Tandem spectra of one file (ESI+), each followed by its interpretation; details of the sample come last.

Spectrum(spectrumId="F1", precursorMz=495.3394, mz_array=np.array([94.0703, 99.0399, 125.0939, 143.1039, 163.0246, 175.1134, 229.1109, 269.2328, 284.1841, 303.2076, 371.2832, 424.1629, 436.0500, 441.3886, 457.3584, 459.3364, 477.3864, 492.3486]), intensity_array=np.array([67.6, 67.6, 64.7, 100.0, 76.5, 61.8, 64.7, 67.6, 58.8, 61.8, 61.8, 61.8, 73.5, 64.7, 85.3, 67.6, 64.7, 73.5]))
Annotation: Tentative composition C30H48NaO4+. Another ion of the same compound would help confirm this. RT 7.9 min.

Spectrum(spectrumId="F2", precursorMz=343.1294, mz_array=np.array([91.0500, 105.0310, 106.0349, 123.0783, 134.9975, 159.0256, 163.0734, 164.1203, 179.9741, 184.8882, 290.1909, 300.9644, 307.1805, 311.2148, 327.2154, 341.1720, 341.2576, 341.3924]), intensity_array=np.array([6.4, 33.5, 7.4, 6.4, 6.4, 6.7, 100.0, 6.4, 7.0, 6.4, 8.7, 6.4, 6.7, 7.4, 7.0, 6.7, 7.7, 7.4]), assignment=["", "", "", "", "C4H4N2NaS+", "", "", "", "", "", "", "", "", "", "", "", "", ""])
Annotation: Tentative composition C13H24N2NaO5S+. This spectrum alone may not be enough to confirm it. RT 9.4 min.

Spectrum(spectrumId="F3", precursorMz=628.4426, mz_array=np.array([105.0644, 117.0638, 131.0861, 157.0970, 159.1151, 185.1289, 193.1149, 213.1633, 255.2092, 325.1981, 337.1021, 338.1066, 395.3640, 396.3647, 413.3754, 414.3825, 431.3857, 626.4826]), intensity_array=np.array([10.2, 10.2, 9.8, 16.8, 14.5, 12.1, 9.8, 9.8, 12.9, 13.3, 13.7, 14.1, 56.6, 10.9, 100.0, 32.8, 34.8, 10.5]), assignment=["", "", "C10H11+", "", "C12H15+", "", "", "C16H21+", "C19H27+", "C18H29O5+", "", "", "", "", "C29H49O+", "", "C29H51O2+", ""])
Annotation: Tentative composition C34H62NO9+. Another ion of the same compound would help confirm this. RT 6.8 min.

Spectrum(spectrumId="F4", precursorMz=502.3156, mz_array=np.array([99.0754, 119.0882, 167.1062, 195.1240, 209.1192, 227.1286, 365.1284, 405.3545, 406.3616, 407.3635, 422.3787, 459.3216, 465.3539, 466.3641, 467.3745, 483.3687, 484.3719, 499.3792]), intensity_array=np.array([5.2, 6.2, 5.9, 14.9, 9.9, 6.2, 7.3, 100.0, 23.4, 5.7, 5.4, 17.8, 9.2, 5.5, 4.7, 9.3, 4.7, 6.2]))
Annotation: Tentative composition C27H45NNaO6+. Another ion of the same compound would help confirm this. Some main peaks are unassigned, so the spectrum may be mixed. RT 8.1 min.

Spectrum(spectrumId="F5", precursorMz=360.2903, mz_array=np.array([94.0164, 105.0331, 105.0748, 106.0349, 149.0582, 157.0839, 159.1162, 163.0732, 164.0782, 165.0763, 169.1223, 220.9572, 244.9802, 293.0265, 300.0104, 301.1341, 303.0692, 352.1667]), intensity_array=np.array([3.4, 36.5, 3.4, 3.2, 3.6, 3.9, 3.6, 100.0, 11.3, 3.4, 3.2, 3.4, 4.2, 4.0, 3.7, 3.4, 3.6, 3.7]), assignment=["", "C7H5O+", "", "", "", "", "", "C10H11O2+", "", "", "", "", "", "", "", "", "", ""])
Annotation: Tentative composition C23H38NO2+. RT 5.6 min.

Spectrum(spectrumId="F6", precursorMz=334.2752, mz_array=np.array([105.0311, 130.9990, 133.0986, 143.0848, 149.0586, 150.0615, 181.1150, 227.1977, 237.0753, 270.2194, 279.2256, 295.1673, 298.2666, 301.2269, 313.1190, 315.1169, 316.2820, 317.2770]), intensity_array=np.array([41.4, 6.6, 4.9, 5.1, 100.0, 31.9, 5.1, 4.9, 5.3, 5.1, 5.1, 4.9, 4.9, 4.9, 4.9, 5.5, 18.6, 4.9]), assignment=["C7H5O+", "", "C10H13+", "C11H11+", "C9H9O2+", "", "", "C14H27O2+", "", "C19H28N+", "", "", "", "", "", "", "", ""])
Annotation: Tentative composition C21H36NO2+. RT 4.8 min.

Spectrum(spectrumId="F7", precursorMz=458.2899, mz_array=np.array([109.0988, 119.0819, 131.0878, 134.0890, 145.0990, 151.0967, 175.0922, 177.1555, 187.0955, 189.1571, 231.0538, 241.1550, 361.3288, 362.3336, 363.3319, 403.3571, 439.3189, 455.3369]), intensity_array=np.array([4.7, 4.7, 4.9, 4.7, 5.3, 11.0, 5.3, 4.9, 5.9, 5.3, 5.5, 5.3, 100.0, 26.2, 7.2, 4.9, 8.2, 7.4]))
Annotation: Tentative composition C25H41NNaO5+. Another ion of the same compound would help confirm this. Some main peaks are unassigned, so the spectrum may be mixed. RT 7.9 min.

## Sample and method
Organism: Homo sapiens
Acquired on: maXis
Study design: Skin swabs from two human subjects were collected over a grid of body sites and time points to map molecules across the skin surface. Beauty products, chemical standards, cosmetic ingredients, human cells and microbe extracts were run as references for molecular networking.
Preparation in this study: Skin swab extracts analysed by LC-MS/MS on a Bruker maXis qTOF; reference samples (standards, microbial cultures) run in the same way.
Sample metadata: material: skin swab
Data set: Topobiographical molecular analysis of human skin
